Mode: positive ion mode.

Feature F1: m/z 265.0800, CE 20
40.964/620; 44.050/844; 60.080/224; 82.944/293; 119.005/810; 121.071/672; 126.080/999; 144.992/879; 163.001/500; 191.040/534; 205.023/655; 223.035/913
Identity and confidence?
Tentative composition C8H14KN6O2+. This ion alone may not settle the call. Retention time: 1.1 min.

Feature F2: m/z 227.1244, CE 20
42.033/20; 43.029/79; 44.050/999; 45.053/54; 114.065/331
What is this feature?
Tentative composition C8H15N6O2+. Confidence 0.86. Retention time: 1.1 min.
Possible structures for C4H7N3O [2M+H]+ (probability): Creatinine, CN1CC(=O)NC1=N (0.30); other (0.70)
Peak assignments: 44.050 = C2H6N+; 114.065 = C4H8N3O+

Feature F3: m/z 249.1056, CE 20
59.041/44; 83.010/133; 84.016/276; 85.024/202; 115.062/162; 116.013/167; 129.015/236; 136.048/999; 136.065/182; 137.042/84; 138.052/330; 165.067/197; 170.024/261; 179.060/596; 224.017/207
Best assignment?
[2M+Na]+ of C4H7N3O; best candidate, uncertain: Creatinine, CN1CC(=O)NC1=N. This ion alone may not settle the call. Confidence 0.66. Retention time: 1.1 min.
Peak assignments: 83.010 = C2H4NaO2+; 136.048 = C4H7N3NaO+

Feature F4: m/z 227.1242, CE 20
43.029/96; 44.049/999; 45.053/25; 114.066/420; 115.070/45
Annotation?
Tentative composition C8H15N6O2+. Confidence 0.86. Retention time: 1.1 min.
Possible structures for C4H7N3O [2M+H]+ (probability): Creatinine, CN1CC(=O)NC1=N (0.30); other (0.70)
Peak assignments: 44.049 = C2H6N+; 114.066 = C4H8N3O+

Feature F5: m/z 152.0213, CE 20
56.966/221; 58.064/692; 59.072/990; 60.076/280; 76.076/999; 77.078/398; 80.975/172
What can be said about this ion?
Ion formula C4H7KN3O+; adduct and structure open. This ion alone may not settle the call. Much of the strong signal is not assigned to this ion. Retention time: 1.1 min.

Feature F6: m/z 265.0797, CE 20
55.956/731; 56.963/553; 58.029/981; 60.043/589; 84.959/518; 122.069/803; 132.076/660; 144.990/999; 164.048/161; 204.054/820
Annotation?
Tentative composition C8H14KN6O2+. This ion alone may not settle the call. Retention time: 1.1 min.

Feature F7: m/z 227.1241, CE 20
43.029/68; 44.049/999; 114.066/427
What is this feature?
Tentative composition C8H15N6O2+. Confidence 0.86. Retention time: 1.1 min.
Possible structures for C4H7N3O [2M+H]+ (probability): Creatinine, CN1CC(=O)NC1=N (0.30); other (0.70)
Peak assignments: 44.049 = C2H6N+; 114.066 = C4H8N3O+

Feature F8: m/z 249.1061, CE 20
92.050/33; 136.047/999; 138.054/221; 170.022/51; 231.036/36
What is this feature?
Tentative composition C8H14N6NaO2+. This ion alone may not settle the call. Confidence 0.84. Retention time: 1.1 min.
Peak assignments: 136.047 = C4H7N3NaO+

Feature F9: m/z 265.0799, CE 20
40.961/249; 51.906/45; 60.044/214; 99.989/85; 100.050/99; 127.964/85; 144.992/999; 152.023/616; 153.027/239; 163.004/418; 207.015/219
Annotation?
Tentative composition C8H14KN6O2+. This ion alone may not settle the call. Confidence 0.84. Retention time: 1.1 min.
Peak assignments: 60.044 = C2H6NO+; 100.050 = C3H6N3O+; 207.015 = C5H6KN5O2+•

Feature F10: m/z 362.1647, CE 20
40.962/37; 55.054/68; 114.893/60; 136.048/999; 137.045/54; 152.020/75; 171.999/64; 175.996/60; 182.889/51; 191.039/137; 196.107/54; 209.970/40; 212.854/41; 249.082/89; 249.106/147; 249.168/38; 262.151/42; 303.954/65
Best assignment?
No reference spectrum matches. Formula: undetermined. Small ions: 137.045 C5H5N4O+, 55.054 C4H7+. Retention time: 1.1 min.

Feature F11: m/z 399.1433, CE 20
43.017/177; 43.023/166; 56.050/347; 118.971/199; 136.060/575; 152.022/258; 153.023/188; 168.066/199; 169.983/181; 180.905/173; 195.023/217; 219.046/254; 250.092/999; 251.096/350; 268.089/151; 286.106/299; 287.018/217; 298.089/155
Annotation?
[M]+ of C15H23N6O5S; best candidate, uncertain: S-adenosyl-L-methionine, C[S+](CCC(N)C(=O)O)CC1OC(n2cnc3c(N)ncnc32)C(O)C1O. Likely class: 5'-deoxyribonucleosides. Confidence 0.62. Retention time: 1.1 min.
Possible structures (probability): S-adenosyl-L-methionine, C[S+](CCC(N)C(=O)O)CC1OC(n2cnc3c(N)ncnc32)C(O)C1O as [M]+ (0.62); CSCCC(NCC1OC(n2cnc3c(N)ncnc32)C(O)C1O)C(=O)O as [M+H]+ (0.03); other (0.35)
Peak assignments: 43.017 = C2H3O+; 56.050 = C3H6N+; 152.022 = C6H4N2O3+•; 169.983 = C4N3O5+; 250.092 = C10H12N5O3+; 286.106 = C14H14N4O3+•; 287.018 = C7H7N6O5S+

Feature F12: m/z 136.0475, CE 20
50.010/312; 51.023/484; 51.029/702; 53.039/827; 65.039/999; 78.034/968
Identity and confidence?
Ion formula C4H7N3NaO+; adduct and structure open. This ion alone may not settle the call. Much of the strong signal is not assigned to this ion. Retention time: 1.1 min.

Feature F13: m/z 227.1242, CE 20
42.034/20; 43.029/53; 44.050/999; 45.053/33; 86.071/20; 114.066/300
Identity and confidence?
Tentative composition C8H15N6O2+. Confidence 0.86. Retention time: 1.1 min.
Possible structures for C4H7N3O [2M+H]+ (probability): Creatinine, CN1CC(=O)NC1=N (0.30); other (0.70)
Peak assignments: 44.050 = C2H6N+; 114.066 = C4H8N3O+

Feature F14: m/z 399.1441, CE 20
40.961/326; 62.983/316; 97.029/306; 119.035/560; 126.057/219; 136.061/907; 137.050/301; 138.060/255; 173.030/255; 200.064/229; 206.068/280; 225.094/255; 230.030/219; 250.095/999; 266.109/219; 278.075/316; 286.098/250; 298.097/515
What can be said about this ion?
[M]+ of C15H23N6O5S; best candidate, uncertain: S-adenosyl-L-methionine, C[S+](CCC(N)C(=O)O)CC1OC(n2cnc3c(N)ncnc32)C(O)C1O. Likely class: 5'-deoxyribonucleosides. Confidence 0.56. Retention time: 1.1 min.
Possible structures for C15H23N6O5S [M]+ (probability): S-adenosyl-L-methionine, C[S+](CCC(N)C(=O)O)CC1OC(n2cnc3c(N)ncnc32)C(O)C1O (0.56); other (0.44)
Peak assignments: 119.035 = C5H3N4+; 136.061 = C5H6N5+; 173.030 = C4H5N4O4+; 206.068 = C10H10N2O3+•; 278.075 = C10H10N6O4+•; 286.098 = C13H14N6S+•

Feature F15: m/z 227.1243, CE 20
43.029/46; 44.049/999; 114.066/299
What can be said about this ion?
Tentative composition C8H15N6O2+. Confidence 0.86. Retention time: 1.2 min.
Possible structures for C4H7N3O [2M+H]+ (probability): Creatinine, CN1CC(=O)NC1=N (0.30); other (0.70)
Peak assignments: 44.049 = C2H6N+; 114.066 = C4H8N3O+

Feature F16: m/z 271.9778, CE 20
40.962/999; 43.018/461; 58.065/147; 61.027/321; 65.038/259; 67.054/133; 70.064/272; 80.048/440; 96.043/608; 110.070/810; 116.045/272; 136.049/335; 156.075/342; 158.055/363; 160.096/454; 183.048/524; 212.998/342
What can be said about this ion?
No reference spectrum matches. Formula: undetermined. Small ions: 67.054 C5H7+, 65.038 C5H5+, 58.065 C3H8N+, 43.018 C2H3O+. Retention time: 1.2 min.

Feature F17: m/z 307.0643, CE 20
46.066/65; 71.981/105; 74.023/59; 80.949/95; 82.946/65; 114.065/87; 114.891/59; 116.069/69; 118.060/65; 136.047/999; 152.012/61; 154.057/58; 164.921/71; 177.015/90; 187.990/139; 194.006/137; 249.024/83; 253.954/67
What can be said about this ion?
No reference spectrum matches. Formula: undetermined. Small ions: 114.065 C4H8N3O+, 74.023 C2H4NO2+, 46.066 C2H8N+. Retention time: 1.2 min.

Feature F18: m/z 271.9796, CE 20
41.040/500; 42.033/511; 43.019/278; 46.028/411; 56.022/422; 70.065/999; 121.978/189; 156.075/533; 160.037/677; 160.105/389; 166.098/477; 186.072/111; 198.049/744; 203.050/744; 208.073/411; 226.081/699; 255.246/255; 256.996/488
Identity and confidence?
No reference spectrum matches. Formula: undetermined. Small ions: 70.065 C4H8N+, 42.033 C2H4N+. Commonly read as 70.065 (proline immonium), though other structures fit. Retention time: 1.2 min.

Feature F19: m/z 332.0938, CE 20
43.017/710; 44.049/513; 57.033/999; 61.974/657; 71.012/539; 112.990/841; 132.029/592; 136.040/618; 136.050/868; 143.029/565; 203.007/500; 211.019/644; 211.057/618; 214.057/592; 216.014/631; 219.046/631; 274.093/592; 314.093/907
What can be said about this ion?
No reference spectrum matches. Formula: undetermined. Small ions: 57.033 C3H5O+, 43.017 C2H3O+. Retention time: 1.2 min.

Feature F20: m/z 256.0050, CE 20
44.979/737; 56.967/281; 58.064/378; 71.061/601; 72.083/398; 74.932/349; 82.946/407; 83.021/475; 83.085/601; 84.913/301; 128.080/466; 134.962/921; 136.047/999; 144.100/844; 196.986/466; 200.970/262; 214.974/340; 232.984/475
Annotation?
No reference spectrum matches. Formula: undetermined. Retention time: 1.2 min.

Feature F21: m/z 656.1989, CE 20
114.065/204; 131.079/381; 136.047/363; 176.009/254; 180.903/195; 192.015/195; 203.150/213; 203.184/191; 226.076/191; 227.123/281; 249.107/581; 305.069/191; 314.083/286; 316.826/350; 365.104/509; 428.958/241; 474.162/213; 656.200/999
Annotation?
Tentative composition C23H39NNaO19+. This scan alone may not settle the call. Retention time: 1.2 min.

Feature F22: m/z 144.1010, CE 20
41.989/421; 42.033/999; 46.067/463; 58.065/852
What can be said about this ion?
Tentative composition C7H14NO2+. Confidence 0.90. Retention time: 1.2 min.
Peak assignments: 42.033 = C2H4N+; 58.065 = C3H8N+ (C4H6O2 lost)

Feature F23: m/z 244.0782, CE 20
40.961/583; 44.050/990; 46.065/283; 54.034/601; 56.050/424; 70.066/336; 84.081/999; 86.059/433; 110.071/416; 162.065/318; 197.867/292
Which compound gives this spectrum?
Tentative composition C8H15NNaO6+. The call may need more than this one scan. Confidence 0.68. Retention time: 1.2 min.
Possible structures for C8H15NO6 [M+Na]+ (probability): CN(C=O)C1C(O)OC(CO)C(O)C1O (0.15); N-acetylglucosamine, CC(=O)NC1C(O)OC(CO)C(O)C1O (0.05); N-Acetyl-D-Mannosamine, CC(=O)NC(C=O)C(O)C(O)C(O)CO (0.03); other (0.77)
Peak assignments: 44.050 = C2H6N+; 46.065 = C2H8N+; 54.034 = C3H4N+; 56.050 = C3H6N+; 70.066 = C4H8N+; 84.081 = C5H10N+; 86.059 = C4H8NO+

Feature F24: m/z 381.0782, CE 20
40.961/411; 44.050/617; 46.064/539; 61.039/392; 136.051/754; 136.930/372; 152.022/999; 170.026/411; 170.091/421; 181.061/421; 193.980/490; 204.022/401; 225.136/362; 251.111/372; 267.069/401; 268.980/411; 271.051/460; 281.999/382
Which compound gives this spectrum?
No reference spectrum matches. Formula: undetermined. Small ions: 170.091 C7H12N3O2+, 46.064 C2H8N+, 44.050 C2H6N+. Retention time: 1.2 min.

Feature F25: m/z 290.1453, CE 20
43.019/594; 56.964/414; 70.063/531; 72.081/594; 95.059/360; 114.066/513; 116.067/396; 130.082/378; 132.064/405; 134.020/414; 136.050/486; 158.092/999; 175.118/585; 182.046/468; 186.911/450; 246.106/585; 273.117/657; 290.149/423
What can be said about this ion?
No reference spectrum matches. Formula: undetermined. Small ions: 114.066 C4H8N3O+, 72.081 C4H10N+. Retention time: 1.2 min.

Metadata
Source: Homo sapiens
Mass spectrometer: Bruker TIMS tof MS
Extract: FASP residue (concentrate)
Material: urine
Sample: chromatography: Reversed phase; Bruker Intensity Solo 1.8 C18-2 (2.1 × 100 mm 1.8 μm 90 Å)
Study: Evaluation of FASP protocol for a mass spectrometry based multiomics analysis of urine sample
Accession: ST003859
